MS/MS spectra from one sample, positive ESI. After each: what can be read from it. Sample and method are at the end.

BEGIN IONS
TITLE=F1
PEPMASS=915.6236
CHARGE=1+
86.0961 66 C5H12N+
154.1585 12 C10H20N+
199.1799 43 C11H23N2O+
223.1434 12 C12H19N2O2+
227.1747 63 C12H23N2O2+
261.1590 16 C15H21N2O2+
267.2424 19 C16H31N2O+
295.2368 16 C17H31N2O2+
304.2009 23 C17H26N3O2+
332.1956 100 C18H26N3O3+
340.2581 20 C18H34N3O3+
417.2847 13
445.2792 50
558.3624 26
671.4464 16 C36H59N6O6+
784.5290 13 C42H70N7O7+
802.5405 12 C42H72N7O8+
915.6224 17 C48H83N8O9+ (precursor)
END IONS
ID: C48H83N8O9+; most likely C48H82N8O9 as [M+H]+. No structure assigned. Observed at 382 s.

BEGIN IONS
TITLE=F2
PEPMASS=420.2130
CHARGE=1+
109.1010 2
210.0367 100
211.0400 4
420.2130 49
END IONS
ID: Tentative composition C24H31NNaO4+. Possibly formed in the source. Some main peaks are unassigned, so the spectrum may be mixed. Observed at 386 s.

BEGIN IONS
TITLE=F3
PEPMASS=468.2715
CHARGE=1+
67.0542 3
69.0697 5 C5H9+
81.0696 4
95.0852 4
107.0853 3
109.1009 3
216.1006 4 C13H14NO2+
218.0778 7 C10H13NNaO3+
234.0730 3
236.0885 4
252.0836 3
255.1720 3
313.2731 3
427.2820 9
432.2477 4
450.2597 100 C26H37NNaO4+
451.2641 18
468.2710 32 C26H39NNaO5+ (precursor)
END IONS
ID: C26H39NNaO5+; most likely C26H39NO5 as [M+Na]+. No structure assigned. Observed at 388 s.

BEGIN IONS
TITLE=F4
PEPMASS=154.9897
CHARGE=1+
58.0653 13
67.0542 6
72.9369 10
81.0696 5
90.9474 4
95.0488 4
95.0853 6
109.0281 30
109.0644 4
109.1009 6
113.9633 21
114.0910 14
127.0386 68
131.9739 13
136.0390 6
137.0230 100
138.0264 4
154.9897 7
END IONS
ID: Likely iron adduct ion: FeC4H7N2O+. A better scan would help confirm this. Observed at 373 s.

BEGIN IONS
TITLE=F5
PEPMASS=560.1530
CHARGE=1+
191.0697 49 C11H11O3+
219.0645 16 C12H11O4+
243.0645 9 C14H11O4+
261.0750 7 C14H13O5+
270.0752 11 C15H12NO4+
271.0830 10
282.0751 20 C16H12NO4+
324.0854 10 C18H14NO5+
481.1134 8
482.1208 6 C28H20NO7+
496.1375 20 C29H22NO7+
506.1213 6 C30H20NO7+
509.1086 17 C29H19NO8+•
524.1323 35 C30H22NO8+
525.1356 6
542.1433 100 C30H24NO9+
543.1471 17
560.1530 100 C30H26NO10+ (precursor)
END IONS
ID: [M+H]+ of C30H25NO10; a weak lead is COc1cc(O)c2c(c1)C1=CC3=Nc4cc(C)c(-c5cc(OC)cc(O)c5C(=O)O)cc4OC3(O)CC1(C)OC2=O or something close to it. Likely class: Benzoxazines. Observed at 373 s.
Possible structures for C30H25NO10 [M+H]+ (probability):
41% COc1cc(O)c2c(c1)C1=CC3=Nc4cc(C)c(-c5cc(OC)cc(O)c5C(=O)O)cc4OC3(O)CC1(C)OC2=O
59% something else

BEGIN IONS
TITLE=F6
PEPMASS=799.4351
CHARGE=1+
83.0100 3
105.0696 2
147.1163 4 C11H15+
163.0360 8 C7H8NaO3+
271.1660 36 C16H24NaO2+
272.1696 3
351.1914 5 C21H28NaO3+
411.2125 100 C23H32NaO5+
412.2159 13
END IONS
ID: C46H64NaO10+; most likely C23H32O5 as [2M+Na]+. No structure assigned. This ion alone may not settle the call. Observed at 382 s.

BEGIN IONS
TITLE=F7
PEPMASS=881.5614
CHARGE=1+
236.0886 11 C10H15NNaO4+
257.1869 4
434.2650 9 C26H37NNaO3+
452.2754 100 C26H39NNaO4+
453.2787 13
END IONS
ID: [2M+Na]+ of C26H39NO4; a weak lead is Antibiotic PF 1052, CCC(C)C1C(=O)C(=C(O)C2C3C(C)CC(C)CC3C=CC2C2(C)OC2C)C(=O)N1C or something close to it. This ion alone may not settle the call. Observed at 386 s.

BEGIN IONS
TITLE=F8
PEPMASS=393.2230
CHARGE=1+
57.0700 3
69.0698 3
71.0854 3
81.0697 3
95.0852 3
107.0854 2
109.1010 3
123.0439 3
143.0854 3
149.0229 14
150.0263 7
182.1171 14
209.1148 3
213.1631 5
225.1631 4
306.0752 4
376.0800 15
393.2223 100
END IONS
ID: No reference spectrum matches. No formula scored well. Low-mass fragments fit 143.0854 C11H11+, 123.0439 C7H7O2+, 109.1010 C8H13+, 107.0854 C8H11+, 95.0852 C7H11+, 81.0697 C6H9+, 71.0854 C5H11+, 69.0698 C5H9+, 57.0700 C4H9+. Observed at 387 s.

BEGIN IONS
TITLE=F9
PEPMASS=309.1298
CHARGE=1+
67.0542 5 C5H7+
69.0697 4 C5H9+
81.0696 5 C6H9+
85.0645 4 C5H9O+
86.0598 5
93.0696 4 C7H9+
95.0853 5 C7H11+
98.0598 4
107.0851 4 C8H11+
109.1010 4 C8H13+
119.0852 4 C9H11+
121.1008 4 C9H13+
125.0595 4 C7H9O2+
133.1007 3 C10H13+
227.1787 5
290.2107 4
291.1928 4
309.1297 100 C14H22NaO6+ (precursor)
END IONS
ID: C14H22NaO6+; most likely C14H22O6 as [M+Na]+. No structure assigned. Observed at 379 s.

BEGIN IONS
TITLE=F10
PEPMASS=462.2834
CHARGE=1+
109.1009 7 C8H13+
111.0801 9 C7H11O+
119.0853 8 C9H11+
152.0336 8 C7H6NO3+
170.1171 29 C9H16NO2+
173.1317 7 C13H17+
188.0547 10 C7H10NO5+
205.0490 32 C11H9O4+
213.1630 26 C16H21+
214.1067 70 C10H16NO4+
229.1938 7 C17H25+
231.1737 22 C16H23O+
259.0594 100
271.0593 100
306.1689 21 C17H24NO4+
408.2521 20 C26H34NO3+
422.2274 8
426.2622 16 C26H36NO4+
END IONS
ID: Tentative composition C26H40NO6+. Observed at 372 s.
Possible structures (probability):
10% Bufotalin, CC(=O)OC1CC2(O)C3CCC4CC(O)CCC4(C)C3CCC2(C)C1c1ccc(=O)oc1 as [M+NH4]+
6% CC12CCC3C(CCC4(O)CC(O)CCC34C=NCCCO)C1(O)CCC2C1=CC(=O)OC1 as [M+H]+
84% something else

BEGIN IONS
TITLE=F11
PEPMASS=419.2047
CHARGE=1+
93.0697 22 C7H9+
95.0851 14 C7H11+
107.0853 13 C8H11+
119.0854 11 C9H11+
121.1009 39 C9H13+
135.0800 38 C9H11O+
152.0337 18
163.1478 15 C12H19+
179.0333 56 C9H7O4+
181.0489 28 C9H9O4+
196.0600 15
197.0440 100 C9H9O5+
219.0646 14 C12H11O4+
221.0798 17 C12H13O4+
247.0950 16 C14H15O4+
355.1889 22 C22H27O4+
383.1836 60 C23H27O5+
401.1942 26 C23H29O6+
END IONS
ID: C23H31O7+; most likely C23H30O7 as [M+H]+. No structure assigned. Observed at 371 s.

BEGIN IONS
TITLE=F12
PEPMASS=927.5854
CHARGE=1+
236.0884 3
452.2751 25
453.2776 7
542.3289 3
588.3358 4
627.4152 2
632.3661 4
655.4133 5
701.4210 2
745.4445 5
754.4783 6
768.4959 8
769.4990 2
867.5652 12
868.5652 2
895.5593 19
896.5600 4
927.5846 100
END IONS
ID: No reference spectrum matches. No formula scored well. Mass differences fit CH4O to 895.5593, C2H4O2 to 867.5652. Observed at 385 s.

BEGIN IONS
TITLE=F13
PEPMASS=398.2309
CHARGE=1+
81.0697 14 C6H9+
84.0441 19 C4H6NO+
102.0547 23 C4H8NO2+
143.0849 14 C11H11+
152.0337 30 C7H6NO3+
156.1014 17 C8H14NO2+
159.1163 15 C12H15+
168.1014 72 C9H14NO2+
170.0442 29 C7H8NO4+
173.1320 26 C13H17+
188.0548 72
199.1478 14 C15H19+
200.0912 100 C9H14NO4+
201.1632 17 C15H21+
213.1630 20 C16H21+
225.1631 15 C17H21+
229.1944 35 C17H25+
380.2576 24
END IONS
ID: Tentative composition C24H32NO4+. Observed at 382 s.
Possible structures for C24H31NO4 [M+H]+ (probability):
12% CC=CC=CC1C=CC2CC(C)C=CC2C1(C)C(O)=C1C(=O)NC(C(C)O)C1=O (in silico)
4% Altercrasin E, CC=CC1C=C2C=CC3CC(C)CCC3C2(C)C(=O)C12C(=O)NC(C(C)O)C2=O
84% something else

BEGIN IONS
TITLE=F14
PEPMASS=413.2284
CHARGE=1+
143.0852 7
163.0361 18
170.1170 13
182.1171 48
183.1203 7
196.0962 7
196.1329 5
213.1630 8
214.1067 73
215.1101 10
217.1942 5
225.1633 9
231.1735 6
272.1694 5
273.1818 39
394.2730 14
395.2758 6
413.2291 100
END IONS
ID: Composition C23H34NaO5+; not identified further. A better scan would help confirm this. Observed at 390 s.

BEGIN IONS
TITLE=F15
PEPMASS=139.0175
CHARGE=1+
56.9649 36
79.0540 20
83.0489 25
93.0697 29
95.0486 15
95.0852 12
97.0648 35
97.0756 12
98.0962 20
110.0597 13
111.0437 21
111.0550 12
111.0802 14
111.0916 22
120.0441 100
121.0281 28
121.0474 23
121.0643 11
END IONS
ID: Likely calcium adduct ion: CaC4H7N2O+. A better scan would help confirm this. Observed at 391 s.

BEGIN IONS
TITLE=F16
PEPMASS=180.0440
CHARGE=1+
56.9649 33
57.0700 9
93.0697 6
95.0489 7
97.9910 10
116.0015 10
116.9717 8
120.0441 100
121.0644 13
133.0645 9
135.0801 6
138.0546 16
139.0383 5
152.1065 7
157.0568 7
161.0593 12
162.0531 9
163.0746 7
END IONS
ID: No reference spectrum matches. No formula scored well. Low-mass fragments fit 57.0700 C4H9+. Observed at 384 s.

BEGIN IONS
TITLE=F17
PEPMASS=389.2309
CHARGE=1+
81.0697 30 C6H9+
95.0489 39 C6H7O+
105.0696 26 C8H9+
107.0853 23 C8H11+
109.1009 100 C8H13+
119.0852 33 C9H11+
123.0437 40 C7H7O2+
133.1008 32 C10H13+
141.0543 49 C7H9O3+
145.1008 26 C11H13+
147.1164 44 C11H15+
189.1632 44 C14H21+
203.1059 21 C13H15O2+
221.1165 50 C13H17O3+
273.1478 27 C17H21O3+
311.1995 31 C21H27O2+
329.2101 70 C21H29O3+
372.1218 26
END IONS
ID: C23H33O5+; most likely C23H32O5 as [M+H]+. No structure assigned. Likely class: Prenol lipids. Observed at 370 s.
Possible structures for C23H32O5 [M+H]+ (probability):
11% Tricycloalternarene b, CC(=O)OCC(C)=CCCC(C)C1=CCC2(C)OC3=C(CC12)C(=O)C(O)CC3
4% CC(=O)OC(C)(C)C=CCC(C)C1=CCC2(C)OC3=C(CC12)C(=O)C(O)CC3 (in silico)
4% CC(=O)OCC(C)=CCCC(C)C1=CCC2(C)OC3=C(CC12)C(=O)CCC3O (in silico)
81% something else

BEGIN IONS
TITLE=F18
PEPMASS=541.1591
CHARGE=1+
394.1294 2
462.1194 3
477.1435 4 C29H21N2O5+
490.1136 3
505.1376 100 C30H21N2O6+
506.1405 16
523.1481 39 C30H23N2O7+
524.1517 6
541.1584 23 C30H25N2O8+ (precursor)
END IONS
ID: Tentative composition C30H25N2O8+. Observed at 381 s.

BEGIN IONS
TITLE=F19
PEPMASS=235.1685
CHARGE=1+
57.0700 16 C4H9+ from *C(C)(C)C
123.0437 1 C7H7O2+
179.1061 23 C11H15O2+ from *c1cc(C=O)cc(C(C)(C)C)c1O
180.1094 2
191.0696 3
217.0850 1
235.1685 100 C15H23O2+ (precursor)
END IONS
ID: Likely 3,5-Ditert-butyl-4-hydroxybenzaldehyde, CC(C)(C)c1cc(C=O)cc(C(C)(C)C)c1O (C15H22O2, [M+H]+). Observed at 389 s.
Possible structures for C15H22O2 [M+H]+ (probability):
88% 3,5-Ditert-butyl-4-hydroxybenzaldehyde, CC(C)(C)c1cc(C=O)cc(C(C)(C)C)c1O
6% 3,5-Di-tert-butylsalicylaldehyde, CC(C)(C)c1cc(C=O)c(O)c(C(C)(C)C)c1
6% something else

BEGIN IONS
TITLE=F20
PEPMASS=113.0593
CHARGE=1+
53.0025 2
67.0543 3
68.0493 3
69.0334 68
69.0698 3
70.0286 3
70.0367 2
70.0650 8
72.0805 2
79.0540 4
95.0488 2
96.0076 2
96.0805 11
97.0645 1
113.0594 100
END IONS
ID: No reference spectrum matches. No formula scored well. Low-mass fragments fit 79.0540 C6H7+, 69.0334 C4H5O+. Observed at 372 s.

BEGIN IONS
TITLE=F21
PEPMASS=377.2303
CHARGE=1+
69.0698 11 C5H9+
81.0696 13 C6H9+
95.0490 11 C6H7O+
95.0853 17 C7H11+
107.0851 14 C8H11+
119.0854 10 C9H11+
123.0439 23 C7H7O2+
177.0877 13 C9H14NaO2+
205.1577 10 C14H21O+
207.0988 17 C10H16NaO3+
237.1844 15 C15H25O2+
317.1766 12
317.2083 20 C18H30NaO3+
335.1885 47
336.1908 16
345.2038 13 C19H30NaO4+
359.2200 12
377.2288 100 C20H34NaO5+ (precursor)
END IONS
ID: Tentative composition C20H34NaO5+. A better scan would help confirm this. Observed at 377 s.

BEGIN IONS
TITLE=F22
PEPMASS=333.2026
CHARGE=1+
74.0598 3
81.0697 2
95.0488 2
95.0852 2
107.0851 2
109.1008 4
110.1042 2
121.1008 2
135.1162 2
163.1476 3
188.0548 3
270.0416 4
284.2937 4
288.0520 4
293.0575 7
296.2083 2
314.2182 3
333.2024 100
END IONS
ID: Tentative composition C18H30NaO4+. A better scan would help confirm this. Observed at 383 s.

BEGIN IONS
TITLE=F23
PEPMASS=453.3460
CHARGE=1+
67.0542 13 C5H7+
81.0697 17 C6H9+
95.0853 16 C7H11+
109.1009 6 C8H13+
123.1165 5 C9H15+
137.1321 4 C10H17+
173.1320 3
175.1225 100 C11H15N2+
176.1260 6
279.2310 9 C18H31O2+
353.1710 4
453.3445 2 C29H45N2O2+ (precursor)
END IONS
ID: Tentative composition C29H45N2O2+. Observed at 376 s.

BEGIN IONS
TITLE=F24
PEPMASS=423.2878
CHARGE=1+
57.0701 11 C4H9+
59.0493 75 C3H7O+
69.0698 11 C5H9+
81.0696 16 C6H9+
83.0852 9 C6H11+
95.0853 16 C7H11+
99.0802 19 C6H11O+
107.0852 12 C8H11+
109.1009 10 C8H13+
121.1008 11 C9H13+
123.1164 11 C9H15+
139.1111 9 C9H15O+
189.0906 12 C12H13O2+
311.1996 10 C21H27O2+
405.1147 62
405.2764 13 C28H37O2+
406.1185 9
423.2885 100 C28H39O3+ (precursor)
END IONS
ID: Tentative composition C28H39O3+. Observed at 374 s.

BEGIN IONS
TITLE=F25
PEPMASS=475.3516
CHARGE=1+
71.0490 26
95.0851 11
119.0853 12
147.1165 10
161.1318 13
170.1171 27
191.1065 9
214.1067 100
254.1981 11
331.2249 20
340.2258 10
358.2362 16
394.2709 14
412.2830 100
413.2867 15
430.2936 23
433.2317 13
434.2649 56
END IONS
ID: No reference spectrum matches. No formula scored well. Mass differences fit C2H7N to 430.2936. Low-mass fragments fit 170.1171 C9H16NO2+, 161.1318 C12H17+, 147.1165 C11H15+, 119.0853 C9H11+, 95.0851 C7H11+, 71.0490 C4H7O+. Observed at 385 s.

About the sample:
Organism or sample type: Alternaria
Acquired on: Q Exactive
This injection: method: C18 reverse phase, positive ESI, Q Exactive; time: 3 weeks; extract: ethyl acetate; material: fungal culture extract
Dataset: Chemical and Genetic Fungal Diversity
Tags: LCMS, ALTERNARIA
